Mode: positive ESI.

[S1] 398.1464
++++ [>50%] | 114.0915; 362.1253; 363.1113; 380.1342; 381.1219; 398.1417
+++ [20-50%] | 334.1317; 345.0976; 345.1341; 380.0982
Best ion formula, uncertain: C18H24NO9+. This scan alone may not settle the call. Retention time: 2.4 min.

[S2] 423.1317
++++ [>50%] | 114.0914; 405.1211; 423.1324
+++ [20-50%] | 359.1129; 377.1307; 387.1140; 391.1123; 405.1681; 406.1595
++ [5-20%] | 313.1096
Mass differences fit H2O to 405.1211. Small ions: 114.0914 C6H12NO+. No confident formula. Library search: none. Retention time: 2.4 min.

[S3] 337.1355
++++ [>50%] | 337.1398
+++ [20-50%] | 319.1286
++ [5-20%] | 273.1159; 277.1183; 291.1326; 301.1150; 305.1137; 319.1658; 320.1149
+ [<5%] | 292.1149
Mass differences fit 2 H2O to 301.1150, CH3NO to 292.1149. No confident formula. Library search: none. Retention time: 2.4 min.

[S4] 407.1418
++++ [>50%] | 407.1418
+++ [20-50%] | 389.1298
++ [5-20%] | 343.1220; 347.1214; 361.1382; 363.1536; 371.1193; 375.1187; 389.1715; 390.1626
C21H25FO5P+; most likely C21H24FO5P as [M+H]+. No structure assigned. Retention time: 2.4 min.

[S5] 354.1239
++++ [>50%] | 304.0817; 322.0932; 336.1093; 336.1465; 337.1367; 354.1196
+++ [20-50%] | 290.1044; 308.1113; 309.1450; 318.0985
No confident formula. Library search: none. Retention time: 2.5 min.

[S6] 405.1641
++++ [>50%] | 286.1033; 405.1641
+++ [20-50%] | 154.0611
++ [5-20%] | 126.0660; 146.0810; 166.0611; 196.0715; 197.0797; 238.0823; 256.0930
Small ions: 154.0611 C6H8N3O2+, 146.0810 C6H12NO3+, 126.0660 C5H8N3O+. No confident formula. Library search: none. Retention time: 2.5 min.

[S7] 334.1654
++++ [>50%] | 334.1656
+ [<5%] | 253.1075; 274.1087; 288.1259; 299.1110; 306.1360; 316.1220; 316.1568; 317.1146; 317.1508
No confident formula. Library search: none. Retention time: 2.5 min.

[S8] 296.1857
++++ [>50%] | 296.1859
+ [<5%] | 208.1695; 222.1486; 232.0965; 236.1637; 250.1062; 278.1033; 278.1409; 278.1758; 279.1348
Best ion formula, uncertain: C16H26NO4+. Retention time: 2.5 min.

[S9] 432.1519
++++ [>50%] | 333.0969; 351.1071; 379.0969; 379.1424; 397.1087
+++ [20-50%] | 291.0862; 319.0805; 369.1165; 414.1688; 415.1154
C18H26NO11+; most likely C18H22O11 as [M+NH4]+. No structure assigned. Retention time: 2.5 min.
Peak assignments: 291.0862: C15H15O6+; 319.0805: C16H15O7+; 333.0969: C17H17O7+ (CH9NO4 lost); 351.1071: C17H19O8+ (CH7NO3 lost); 369.1165: C17H21O9+ (CH5NO2 lost)

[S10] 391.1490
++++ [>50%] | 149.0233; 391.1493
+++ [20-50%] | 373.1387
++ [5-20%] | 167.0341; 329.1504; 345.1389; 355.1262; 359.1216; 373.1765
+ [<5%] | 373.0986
Mass differences fit H2O to 373.1387. Formula candidates: C19H23N2O7+, score 0.85. If right, neutral C19H22N2O7, [M+H]+. If C19H23N2O7+: fragments: 373.1387 C19H21N2O6+, 329.1504 C18H21N2O4+, 167.0341 C8H7O4+, 149.0233 C8H5O3+. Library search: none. Retention time: 2.5 min.

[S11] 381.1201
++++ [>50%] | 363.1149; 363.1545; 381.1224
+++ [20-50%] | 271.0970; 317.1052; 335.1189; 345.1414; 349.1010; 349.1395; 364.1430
Mass differences fit CH2O2 + H2O to 317.1052. No confident formula. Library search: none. Retention time: 2.6 min.

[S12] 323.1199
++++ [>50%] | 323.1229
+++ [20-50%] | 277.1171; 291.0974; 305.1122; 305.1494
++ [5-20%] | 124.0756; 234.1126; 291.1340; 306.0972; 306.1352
Small ions: 124.0756 C7H10NO+. No confident formula. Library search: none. Retention time: 2.6 min.

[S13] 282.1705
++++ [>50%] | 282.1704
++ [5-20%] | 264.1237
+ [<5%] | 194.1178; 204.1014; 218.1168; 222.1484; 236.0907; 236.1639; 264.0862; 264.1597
C15H24NO4+; most likely C15H23NO4 as [M+H]+. No structure assigned. Retention time: 2.6 min.

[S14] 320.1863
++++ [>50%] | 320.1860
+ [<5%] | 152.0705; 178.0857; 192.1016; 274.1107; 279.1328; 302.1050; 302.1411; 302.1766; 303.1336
Best ion formula, uncertain: C18H26NO4+. This scan alone may not settle the call. Retention time: 2.6 min.

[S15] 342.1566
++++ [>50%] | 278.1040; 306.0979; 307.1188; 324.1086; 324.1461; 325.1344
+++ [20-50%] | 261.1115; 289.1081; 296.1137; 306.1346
Mass differences fit H2O to 324.1461, H2O + NH3 to 307.1188, 2 H2O to 306.1346. No confident formula. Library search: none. Retention time: 2.6 min.

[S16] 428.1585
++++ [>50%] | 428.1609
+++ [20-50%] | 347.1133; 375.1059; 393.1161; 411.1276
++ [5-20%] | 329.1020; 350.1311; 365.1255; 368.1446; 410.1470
Mass differences fit H2O to 410.1470. No confident formula. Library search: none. Retention time: 2.6 min.

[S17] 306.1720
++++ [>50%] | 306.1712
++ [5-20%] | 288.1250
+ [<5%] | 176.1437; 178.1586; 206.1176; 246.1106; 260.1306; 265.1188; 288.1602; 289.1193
Mass differences fit C2H6O to 260.1306. No confident formula. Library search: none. Retention time: 2.6 min.

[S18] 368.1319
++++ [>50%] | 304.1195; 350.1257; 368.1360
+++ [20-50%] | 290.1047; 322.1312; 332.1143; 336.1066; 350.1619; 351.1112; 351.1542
Best ion formula, uncertain: C17H22NO8+. This scan alone may not settle the call. Retention time: 2.6 min.

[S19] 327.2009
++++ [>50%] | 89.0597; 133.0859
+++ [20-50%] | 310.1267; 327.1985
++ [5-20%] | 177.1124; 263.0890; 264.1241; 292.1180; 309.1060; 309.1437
Tentatively heptaethylene glycol, OCCOCCOCCOCCOCCOCCOCCO or a related isomer (C14H30O8, [M+H]+). Retention time: 2.6 min.
Peak assignments: 89.0597: C4H9O2+; 133.0859: C6H13O3+; 177.1124: C8H17O4+; 327.1985: precursor
Possible structures for C14H30O8 [M+H]+ (probability): 14% heptaethylene glycol, OCCOCCOCCOCCOCCOCCOCCO; 86% something else

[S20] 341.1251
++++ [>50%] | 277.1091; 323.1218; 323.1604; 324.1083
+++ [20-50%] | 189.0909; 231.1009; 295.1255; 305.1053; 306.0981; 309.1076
Mass differences fit 2 H2O to 305.1053, CH2O2 + H2O to 277.1091. No confident formula. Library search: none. Retention time: 2.6 min.

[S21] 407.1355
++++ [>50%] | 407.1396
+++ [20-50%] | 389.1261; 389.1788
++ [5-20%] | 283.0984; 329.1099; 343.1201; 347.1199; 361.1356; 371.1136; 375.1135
Mass differences fit H2O to 389.1261, 2 H2O to 371.1136, CH2O2 + H2O to 343.1201. No confident formula. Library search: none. Retention time: 2.7 min.

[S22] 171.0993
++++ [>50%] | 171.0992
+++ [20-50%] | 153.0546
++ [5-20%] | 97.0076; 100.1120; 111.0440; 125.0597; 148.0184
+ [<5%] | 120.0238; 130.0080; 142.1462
Small ions: 125.0597 C7H9O2+, 111.0440 C6H7O2+. No confident formula. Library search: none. Retention time: 2.7 min.

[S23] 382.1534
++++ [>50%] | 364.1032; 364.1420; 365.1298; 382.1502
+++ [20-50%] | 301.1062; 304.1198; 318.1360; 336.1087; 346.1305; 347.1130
Mass differences fit H2O to 364.1420. No confident formula. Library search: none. Retention time: 2.7 min.

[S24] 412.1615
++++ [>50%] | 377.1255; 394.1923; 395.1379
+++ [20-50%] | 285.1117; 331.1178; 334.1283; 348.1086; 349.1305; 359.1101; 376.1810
Best ion formula, uncertain: C19H26NO9+. This scan alone may not settle the call. Retention time: 2.7 min.

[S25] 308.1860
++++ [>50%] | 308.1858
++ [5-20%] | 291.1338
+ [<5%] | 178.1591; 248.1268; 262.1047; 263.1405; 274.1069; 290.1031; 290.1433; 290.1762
Best ion formula, uncertain: C17H26NO4+. This scan alone may not settle the call. Retention time: 2.7 min.

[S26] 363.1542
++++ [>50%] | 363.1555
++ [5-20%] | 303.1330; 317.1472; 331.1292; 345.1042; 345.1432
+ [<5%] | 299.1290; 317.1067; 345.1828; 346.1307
Best ion formula, uncertain: C18H23N2O6+. Retention time: 2.7 min.
Peak assignments: 303.1330: C16H19N2O4+ (C2H4O2 lost); 331.1292: C17H19N2O5+ (CH4O lost); 345.1432: C18H21N2O5+ (H2O lost); 363.1555: precursor

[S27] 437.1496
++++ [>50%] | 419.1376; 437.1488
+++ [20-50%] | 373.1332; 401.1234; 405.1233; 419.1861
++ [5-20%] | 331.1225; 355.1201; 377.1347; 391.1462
Best ion formula, uncertain: C27H21N2O4+. Retention time: 2.7 min.
Peak assignments: 331.1225: C24H15N2+; 355.1201: C23H17NO3+•; 373.1332: C26H17N2O+ (CH2O2 + H2O lost); 405.1233: C26H17N2O3+ (CH4O lost); 419.1376: C27H19N2O3+ (H2O lost); 437.1488: precursor

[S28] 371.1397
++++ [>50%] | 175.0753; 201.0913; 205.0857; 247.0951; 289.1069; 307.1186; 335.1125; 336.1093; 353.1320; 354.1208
Reads as calcium adduct ion (CaC16H28N2O3Cl+). Retention time: 2.7 min.

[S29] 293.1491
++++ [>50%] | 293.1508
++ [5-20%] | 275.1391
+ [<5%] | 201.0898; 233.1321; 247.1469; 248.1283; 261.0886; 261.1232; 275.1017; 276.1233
C15H21N2O4+; most likely C15H20N2O4 as [M+H]+. No structure assigned. Retention time: 2.7 min.
Peak assignments: 248.1283: C14H18NO3+ (CH3NO lost); 261.1232: C14H17N2O3+ (CH4O lost); 275.1391: C15H19N2O3+ (H2O lost); 276.1233: C15H18NO4+ (NH3 lost); 293.1508: precursor
Possible structures for C15H20N2O4 [M+H]+ (probability): 6% Bripiodionen, CC(C)C1OC(=C2C(=O)C(CC(N)=O)N=C2O)C=CC1C; 5% Epiderstatin, CC1CC(C)C(O)=NC1=CC(=O)CC1CC(=O)N=C(O)C1; 89% something else

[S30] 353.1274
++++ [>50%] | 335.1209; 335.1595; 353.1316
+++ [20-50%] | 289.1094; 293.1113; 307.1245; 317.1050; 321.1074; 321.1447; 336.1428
Reads as calcium adduct ion (CaC17H24NO3Na+). Retention time: 2.7 min.

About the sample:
Source given for the study: environmental samples
MS platform: Q Exactive
Study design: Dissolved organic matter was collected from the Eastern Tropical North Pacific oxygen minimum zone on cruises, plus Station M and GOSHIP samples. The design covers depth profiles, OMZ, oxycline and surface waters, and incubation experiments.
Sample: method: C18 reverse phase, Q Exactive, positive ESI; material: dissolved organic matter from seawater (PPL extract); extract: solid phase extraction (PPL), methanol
Data set: Lab ETNP 2017 and 2018
Accession: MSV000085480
